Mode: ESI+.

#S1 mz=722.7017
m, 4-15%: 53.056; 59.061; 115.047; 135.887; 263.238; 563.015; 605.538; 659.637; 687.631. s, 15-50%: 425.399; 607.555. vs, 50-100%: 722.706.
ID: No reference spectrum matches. Ranked ion formulas (unconfirmed): C46H92NO4+ 0.37. Fragments with one fitting formula: 59.061 C2H7N2+. Eluted at 1302 s.

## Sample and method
Organism or sample type: Mus musculus
Mass spectrometer: Q Exactive
Genotype: wild type
Material: whole brain
Extract: chloroform lipid extract, 3x diluted
Project: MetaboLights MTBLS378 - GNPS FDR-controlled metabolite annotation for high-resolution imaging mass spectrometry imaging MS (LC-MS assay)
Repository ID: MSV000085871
